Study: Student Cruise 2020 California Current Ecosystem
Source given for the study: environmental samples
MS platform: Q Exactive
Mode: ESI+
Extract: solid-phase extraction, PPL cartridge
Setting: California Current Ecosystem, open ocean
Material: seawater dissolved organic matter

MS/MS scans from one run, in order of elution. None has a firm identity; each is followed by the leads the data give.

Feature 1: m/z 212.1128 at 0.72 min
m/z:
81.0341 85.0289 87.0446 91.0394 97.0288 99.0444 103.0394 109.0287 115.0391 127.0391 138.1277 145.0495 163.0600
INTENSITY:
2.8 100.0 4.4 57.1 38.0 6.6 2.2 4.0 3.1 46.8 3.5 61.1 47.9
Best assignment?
Tentatively Methyl beta-galactoside, COC1OC(CO)C(O)C(O)C1O or a related isomer (C7H14O6, [M+NH4]+). Class: Organooxygen compounds.
Candidates for C7H14O6 [M+NH4]+, with the chance of each: 51% Methyl beta-galactoside, COC1OC(CO)C(O)C(O)C1O; 11% 1-(5-hydroxy-4-methoxy-1,3-dioxan-2-yl)ethane-1,2-diol, COC1OC(C(O)CO)OCC1O; 38% none of these
Peaks: m/z 163.0600 C6H11O5+ loss of CH7NO; m/z 145.0495 C6H9O4+ loss of CH9NO2; m/z 127.0391 C6H7O3+ loss of CH11NO3; m/z 99.0444 C5H7O2+; m/z 97.0288 C5H5O2+; m/z 91.0394 C3H7O3+; m/z 87.0446 C4H7O2+; m/z 85.0289 C4H5O2+

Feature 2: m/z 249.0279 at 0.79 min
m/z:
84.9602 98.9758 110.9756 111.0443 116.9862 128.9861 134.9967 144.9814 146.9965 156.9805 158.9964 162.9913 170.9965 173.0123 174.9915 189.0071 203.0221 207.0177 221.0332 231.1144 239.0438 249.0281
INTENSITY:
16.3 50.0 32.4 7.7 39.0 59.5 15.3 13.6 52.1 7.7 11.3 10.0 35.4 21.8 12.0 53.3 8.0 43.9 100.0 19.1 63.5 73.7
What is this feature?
Reads as calcium adduct ion (CaC7H13O7+).

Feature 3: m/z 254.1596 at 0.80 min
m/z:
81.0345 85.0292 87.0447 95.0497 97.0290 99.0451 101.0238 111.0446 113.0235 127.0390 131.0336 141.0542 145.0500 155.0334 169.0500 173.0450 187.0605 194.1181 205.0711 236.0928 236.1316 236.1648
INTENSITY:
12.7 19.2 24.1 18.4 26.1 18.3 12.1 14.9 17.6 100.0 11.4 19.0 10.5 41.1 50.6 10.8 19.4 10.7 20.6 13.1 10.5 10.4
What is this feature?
By mass alone: 95.0497 C6H7O+. Formula: undetermined. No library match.

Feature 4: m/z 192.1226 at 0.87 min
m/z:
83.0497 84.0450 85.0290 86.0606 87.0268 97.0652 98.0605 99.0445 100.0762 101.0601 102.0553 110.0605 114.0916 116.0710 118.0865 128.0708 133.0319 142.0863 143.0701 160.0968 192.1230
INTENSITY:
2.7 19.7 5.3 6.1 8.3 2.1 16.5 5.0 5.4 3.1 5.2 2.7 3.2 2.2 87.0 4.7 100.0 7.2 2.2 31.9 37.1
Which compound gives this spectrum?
Ion C8H18NO4+, likely [M+H]+ of C8H17NO4; structure open.
Peaks: m/z 192.1230 C8H18NO4+ (precursor); m/z 160.0968 C7H14NO3+ loss of CH4O; m/z 142.0863 C7H12NO2+ loss of CH6O2; m/z 128.0708 C6H10NO2+ loss of C2H8O2; m/z 118.0865 C5H12NO2+ loss of C3H6O2; m/z 102.0553 C4H8NO2+ loss of C4H10O2; m/z 100.0762 C5H10NO+ loss of C3H8O3; m/z 99.0445 C5H7O2+ loss of C3H11NO2; m/z 98.0605 C5H8NO+ loss of C3H10O3; m/z 86.0606 C4H8NO+; m/z 85.0290 C4H5O2+; m/z 84.0450 C4H6NO+

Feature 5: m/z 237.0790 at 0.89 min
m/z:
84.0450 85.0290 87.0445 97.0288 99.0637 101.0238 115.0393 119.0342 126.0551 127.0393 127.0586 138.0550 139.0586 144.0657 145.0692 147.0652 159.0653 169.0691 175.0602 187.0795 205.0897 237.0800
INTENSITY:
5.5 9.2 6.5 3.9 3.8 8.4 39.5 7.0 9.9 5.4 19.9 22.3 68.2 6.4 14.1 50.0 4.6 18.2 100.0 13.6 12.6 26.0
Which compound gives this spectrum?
By mass alone: 119.0342 C4H7O4+, 115.0393 C5H7O3+, 101.0238 C4H5O3+, 87.0445 C4H7O2+, 85.0290 C4H5O2+, 84.0450 C4H6NO+. Formula: undetermined. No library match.

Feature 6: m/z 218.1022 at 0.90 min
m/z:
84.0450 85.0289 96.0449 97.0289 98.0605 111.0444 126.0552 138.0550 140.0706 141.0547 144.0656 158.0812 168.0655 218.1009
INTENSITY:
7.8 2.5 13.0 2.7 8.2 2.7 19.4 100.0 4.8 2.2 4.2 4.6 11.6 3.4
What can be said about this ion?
Tentatively COC1C(CO)OC(O)C(NC(C)=O)C1O or a related isomer (C9H17NO6, [M+H-H2O]+). Class: Organooxygen compounds.
Candidates for C9H17NO6 [M+H-H2O]+, with the chance of each: 16% COC1C(CO)OC(O)C(NC(C)=O)C1O; 16% COC1C(O)C(CO)OC(O)C1NC(C)=O; 9% COCC1OC(O)C(NC(C)=O)C(O)C1O; 7% Methyl 2-acetamido-2-deoxy-glucopyranoside, COC1OC(CO)C(O)C(O)C1NC(C)=O; 52% none of these
Peaks: m/z 218.1009 C9H16NO5+ (precursor); m/z 168.0655 C8H10NO3+ loss of CH6O2; m/z 158.0812 C7H12NO3+ loss of C2H4O2; m/z 144.0656 C6H10NO3+ loss of C3H6O2; m/z 140.0706 C7H10NO2+ loss of C2H6O3; m/z 138.0550 C7H8NO2+ loss of C2H8O3; m/z 126.0552 C6H8NO2+ loss of C3H8O3; m/z 98.0605 C5H8NO+; m/z 96.0449 C5H6NO+; m/z 84.0450 C4H6NO+

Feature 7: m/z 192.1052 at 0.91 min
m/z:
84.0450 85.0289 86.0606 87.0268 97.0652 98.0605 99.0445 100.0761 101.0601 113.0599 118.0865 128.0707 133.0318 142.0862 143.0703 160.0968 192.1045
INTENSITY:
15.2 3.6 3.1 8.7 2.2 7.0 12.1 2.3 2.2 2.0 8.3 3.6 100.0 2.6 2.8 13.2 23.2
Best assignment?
Tentative composition C8H18NO2S+.
Peaks: m/z 192.1045 C8H18NO2S+ (precursor); m/z 133.0318 C5H9O2S+ loss of C3H9N; m/z 118.0865 C5H12NO2+ loss of C3H6S; m/z 99.0445 C5H7O2+ loss of C3H11NS; m/z 98.0605 C5H8NO+ loss of C3H10OS; m/z 87.0268 C4H7S+; m/z 84.0450 C4H6NO+

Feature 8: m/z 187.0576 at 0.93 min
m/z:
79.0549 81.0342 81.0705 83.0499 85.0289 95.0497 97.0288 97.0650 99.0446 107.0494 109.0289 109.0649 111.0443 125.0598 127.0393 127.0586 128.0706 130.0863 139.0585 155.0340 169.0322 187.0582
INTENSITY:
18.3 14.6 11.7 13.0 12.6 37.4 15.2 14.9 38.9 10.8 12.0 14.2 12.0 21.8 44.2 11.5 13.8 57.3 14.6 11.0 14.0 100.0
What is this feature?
Ion C6H12NaO5+, likely [M+Na]+ of C6H12O5; structure open.

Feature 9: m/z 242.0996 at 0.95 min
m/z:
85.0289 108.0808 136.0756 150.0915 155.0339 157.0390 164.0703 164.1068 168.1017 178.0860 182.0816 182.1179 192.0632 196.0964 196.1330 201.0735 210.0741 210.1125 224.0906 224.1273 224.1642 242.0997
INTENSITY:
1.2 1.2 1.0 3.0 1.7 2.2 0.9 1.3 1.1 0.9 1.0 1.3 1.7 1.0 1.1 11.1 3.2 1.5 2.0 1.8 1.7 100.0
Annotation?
Tentative composition C9H17NNaO5+.
Peaks: m/z 242.0997 C9H17NNaO5+ (precursor); m/z 224.0906 C9H15NNaO4+ loss of H2O; m/z 210.0741 C8H13NNaO4+ loss of CH4O; m/z 201.0735 C7H14NaO5+ loss of C2H3N; m/z 182.0816 C9H12NO3+ loss of H5NaO2; m/z 168.1017 C9H14NO2+ loss of H3NaO3; m/z 164.0703 C9H10NO2+ loss of H7NaO3; m/z 155.0339 C7H7O4+ loss of C2H10NNaO; m/z 150.0915 C9H12NO+ loss of H5NaO4; m/z 136.0756 C8H10NO+; m/z 108.0808 C7H10N+; m/z 85.0289 C4H5O2+

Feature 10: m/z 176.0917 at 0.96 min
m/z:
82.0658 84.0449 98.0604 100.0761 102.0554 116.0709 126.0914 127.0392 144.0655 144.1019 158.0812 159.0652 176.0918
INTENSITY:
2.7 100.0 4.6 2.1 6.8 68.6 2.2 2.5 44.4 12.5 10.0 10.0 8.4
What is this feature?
[M+H]+ of C7H13NO4; best candidate, uncertain: dimethyl 2-aminopentanedioate, COC(=O)CCC(N)C(=O)OC. Class: Carboxylic acids and derivatives.
Candidates for C7H13NO4 [M+H]+, with the chance of each: 70% dimethyl 2-aminopentanedioate, COC(=O)CCC(N)C(=O)OC; 30% none of these
Peaks: m/z 176.0918 C7H14NO4+ (precursor); m/z 159.0652 C7H11O4+ loss of NH3; m/z 158.0812 C7H12NO3+ loss of H2O; m/z 144.0655 C6H10NO3+ loss of CH4O; m/z 116.0709 C5H10NO2+ loss of C2H4O2; m/z 102.0554 C4H8NO2+ loss of C3H6O2; m/z 98.0604 C5H8NO+ loss of C2H6O3; m/z 84.0449 C4H6NO+ loss of C3H8O3

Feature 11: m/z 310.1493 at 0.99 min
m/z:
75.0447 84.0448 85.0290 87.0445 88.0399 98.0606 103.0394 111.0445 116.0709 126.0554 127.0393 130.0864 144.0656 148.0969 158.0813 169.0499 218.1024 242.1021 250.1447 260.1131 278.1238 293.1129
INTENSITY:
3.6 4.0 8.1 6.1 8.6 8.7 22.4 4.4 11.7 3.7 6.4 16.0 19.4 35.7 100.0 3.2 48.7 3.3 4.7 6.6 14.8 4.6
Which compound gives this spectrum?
Ion C12H24NO8+, likely [M+H]+ of C12H23NO8; structure open.
Candidates for C12H23NO8 [M+H]+, with the chance of each: 7% COC1OC(CC2(CO)NCC(O)C2O)C(O)C(O)C1O; 5% COC1OC(CN2CC(O)C(O)C2CO)C(O)C(O)C1O; 88% none of these
Peaks: m/z 278.1238 C11H20NO7+ loss of CH4O; m/z 260.1131 C11H18NO6+ loss of CH6O2; m/z 218.1024 C9H16NO5+ loss of C3H8O3; m/z 158.0813 C7H12NO3+; m/z 148.0969 C6H14NO3+; m/z 144.0656 C6H10NO3+; m/z 130.0864 C6H12NO2+; m/z 127.0393 C6H7O3+; m/z 116.0709 C5H10NO2+; m/z 111.0445 C6H7O2+; m/z 103.0394 C4H7O3+; m/z 98.0606 C5H8NO+; m/z 88.0399 C3H6NO2+; m/z 87.0445 C4H7O2+; m/z 85.0290 C4H5O2+

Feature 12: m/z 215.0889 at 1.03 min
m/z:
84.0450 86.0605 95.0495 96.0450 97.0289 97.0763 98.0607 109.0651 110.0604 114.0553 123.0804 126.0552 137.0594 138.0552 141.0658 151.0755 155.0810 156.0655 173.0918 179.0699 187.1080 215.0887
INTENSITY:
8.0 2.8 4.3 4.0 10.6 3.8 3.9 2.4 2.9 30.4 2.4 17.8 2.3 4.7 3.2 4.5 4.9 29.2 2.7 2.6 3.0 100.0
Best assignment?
Tentative composition C8H16NaO5+. A better scan would help confirm this.

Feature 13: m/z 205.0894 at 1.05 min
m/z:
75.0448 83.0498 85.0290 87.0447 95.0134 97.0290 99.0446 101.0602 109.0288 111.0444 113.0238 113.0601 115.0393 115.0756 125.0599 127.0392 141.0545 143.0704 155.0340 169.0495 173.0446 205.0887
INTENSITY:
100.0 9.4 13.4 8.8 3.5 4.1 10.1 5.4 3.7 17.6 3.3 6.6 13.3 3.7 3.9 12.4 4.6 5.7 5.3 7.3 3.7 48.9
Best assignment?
Formula candidates: C9H17O3S+ (89% of fragment height). Under C9H17O3S+: fragment formulas: 143.0704 C7H11O3+, 141.0545 C7H9O3+, 127.0392 C6H7O3+, 115.0393 C5H7O3+, 113.0601 C6H9O2+, 111.0444 C6H7O2+, 101.0602 C5H9O2+, 99.0446 C5H7O2+, 97.0290 C5H5O2+, 87.0447 C4H7O2+, 85.0290 C4H5O2+, 83.0498 C5H7O+, 75.0448 C3H7O2+. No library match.

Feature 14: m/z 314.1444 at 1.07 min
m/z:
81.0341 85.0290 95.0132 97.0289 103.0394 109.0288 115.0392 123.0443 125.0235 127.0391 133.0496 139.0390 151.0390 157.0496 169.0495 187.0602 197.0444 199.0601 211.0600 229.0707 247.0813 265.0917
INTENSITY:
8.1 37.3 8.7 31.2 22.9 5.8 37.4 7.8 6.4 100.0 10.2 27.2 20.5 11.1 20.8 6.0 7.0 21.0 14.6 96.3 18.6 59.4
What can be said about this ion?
Tentatively COC(=O)C1(OC)CC(O)C(O)C(C(O)C(O)CO)O1 or a related isomer (C11H20O9, [M+NH4]+).
Candidates for C11H20O9 [M+NH4]+, with the chance of each: 20% COC(=O)C1(OC)CC(O)C(O)C(C(O)C(O)CO)O1; 80% none of these
Peaks: m/z 265.0917 C10H17O8+ loss of CH7NO; m/z 247.0813 C10H15O7+ loss of CH9NO2; m/z 229.0707 C10H13O6+ loss of CH11NO3; m/z 211.0600 C10H11O5+; m/z 199.0601 C9H11O5+; m/z 197.0444 C9H9O5+; m/z 187.0602 C8H11O5+; m/z 169.0495 C8H9O4+; m/z 157.0496 C7H9O4+; m/z 151.0390 C8H7O3+; m/z 139.0390 C7H7O3+; m/z 133.0496 C5H9O4+; m/z 127.0391 C6H7O3+; m/z 125.0235 C6H5O3+; m/z 123.0443 C7H7O2+; m/z 115.0392 C5H7O3+; m/z 109.0288 C6H5O2+; m/z 103.0394 C4H7O3+; m/z 97.0289 C5H5O2+; m/z 95.0132 C5H3O2+; m/z 85.0290 C4H5O2+; m/z 81.0341 C5H5O+

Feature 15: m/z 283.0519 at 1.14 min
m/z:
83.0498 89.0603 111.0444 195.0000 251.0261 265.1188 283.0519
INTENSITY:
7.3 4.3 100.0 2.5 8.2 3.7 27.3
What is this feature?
Formula candidates: C17H12ClO2+ (75% of fragment height). Under C17H12ClO2+: fragment formulas: 251.0261 C16H8ClO+, 111.0444 C6H7O2+, 83.0498 C5H7O+. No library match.

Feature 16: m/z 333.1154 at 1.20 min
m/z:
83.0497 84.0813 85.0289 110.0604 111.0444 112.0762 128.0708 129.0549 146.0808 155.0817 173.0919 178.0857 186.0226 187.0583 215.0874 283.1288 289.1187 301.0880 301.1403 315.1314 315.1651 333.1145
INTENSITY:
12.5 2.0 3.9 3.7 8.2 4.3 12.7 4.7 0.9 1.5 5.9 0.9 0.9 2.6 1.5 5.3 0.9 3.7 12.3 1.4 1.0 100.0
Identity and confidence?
Mass differences fit C6H10O4 to 187.0583. By mass alone: 155.0817 C7H11N2O2+, 129.0549 C6H9O3+, 128.0708 C6H10NO2+, 112.0762 C6H10NO+, 111.0444 C6H7O2+, 110.0604 C6H8NO+, 85.0289 C4H5O2+, 84.0813 C5H10N+, 83.0497 C5H7O+. Possible markers: 84.0813 (lysine or pipecolate immonium). Formula: undetermined. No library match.

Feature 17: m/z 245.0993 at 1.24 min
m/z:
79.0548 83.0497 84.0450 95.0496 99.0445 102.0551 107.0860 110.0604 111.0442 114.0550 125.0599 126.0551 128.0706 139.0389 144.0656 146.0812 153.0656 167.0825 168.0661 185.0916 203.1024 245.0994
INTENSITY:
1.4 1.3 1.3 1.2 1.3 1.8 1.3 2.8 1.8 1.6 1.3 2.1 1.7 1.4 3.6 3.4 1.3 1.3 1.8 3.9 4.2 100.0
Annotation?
Tentative composition C9H18NaO6+. A better scan would help confirm this.

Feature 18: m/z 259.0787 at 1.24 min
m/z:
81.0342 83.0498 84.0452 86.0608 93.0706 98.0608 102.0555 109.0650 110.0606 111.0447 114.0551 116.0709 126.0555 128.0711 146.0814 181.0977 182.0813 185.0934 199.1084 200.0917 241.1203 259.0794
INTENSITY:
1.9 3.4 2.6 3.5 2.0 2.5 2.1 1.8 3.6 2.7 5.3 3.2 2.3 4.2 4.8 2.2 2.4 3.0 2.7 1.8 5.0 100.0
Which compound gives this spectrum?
Composition C9H16NaO7+; not identified further. This ion alone may not settle the call.

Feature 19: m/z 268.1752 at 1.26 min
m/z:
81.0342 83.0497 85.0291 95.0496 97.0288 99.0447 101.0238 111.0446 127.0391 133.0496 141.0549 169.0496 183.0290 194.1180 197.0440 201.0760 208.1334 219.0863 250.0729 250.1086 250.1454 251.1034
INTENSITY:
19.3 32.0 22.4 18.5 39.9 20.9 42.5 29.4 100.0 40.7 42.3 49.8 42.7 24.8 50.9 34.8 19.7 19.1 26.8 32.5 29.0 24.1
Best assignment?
Tentative composition C11H26NO6+. This spectrum alone may not be enough to confirm it.

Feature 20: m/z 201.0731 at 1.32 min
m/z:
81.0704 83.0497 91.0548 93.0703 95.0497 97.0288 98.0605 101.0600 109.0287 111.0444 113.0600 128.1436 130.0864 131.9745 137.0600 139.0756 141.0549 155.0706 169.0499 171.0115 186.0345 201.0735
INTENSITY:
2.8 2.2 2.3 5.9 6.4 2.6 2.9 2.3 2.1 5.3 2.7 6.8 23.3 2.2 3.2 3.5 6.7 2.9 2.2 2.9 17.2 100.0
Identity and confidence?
Ion C7H14NaO5+, likely [M+Na]+ of C7H14O5; structure open.

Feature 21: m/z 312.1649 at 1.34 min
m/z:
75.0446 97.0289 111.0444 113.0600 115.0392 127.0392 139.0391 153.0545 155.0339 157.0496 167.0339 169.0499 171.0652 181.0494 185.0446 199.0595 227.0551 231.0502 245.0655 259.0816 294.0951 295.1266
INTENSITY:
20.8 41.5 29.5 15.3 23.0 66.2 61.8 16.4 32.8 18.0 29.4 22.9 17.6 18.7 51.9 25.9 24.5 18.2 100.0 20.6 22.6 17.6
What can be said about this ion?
By mass alone: 127.0392 C6H7O3+, 115.0392 C5H7O3+, 113.0600 C6H9O2+, 111.0444 C6H7O2+, 97.0289 C5H5O2+, 75.0446 C3H7O2+. Formula: undetermined. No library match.

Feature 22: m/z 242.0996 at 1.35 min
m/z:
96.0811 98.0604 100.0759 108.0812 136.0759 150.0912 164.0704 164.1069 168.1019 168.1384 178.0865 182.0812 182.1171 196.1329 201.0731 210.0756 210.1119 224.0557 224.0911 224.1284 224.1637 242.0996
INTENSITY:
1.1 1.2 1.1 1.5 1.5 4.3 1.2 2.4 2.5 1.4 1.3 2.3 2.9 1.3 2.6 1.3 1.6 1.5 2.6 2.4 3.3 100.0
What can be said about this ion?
Tentative composition C9H17NNaO5+. A better scan would help confirm this.
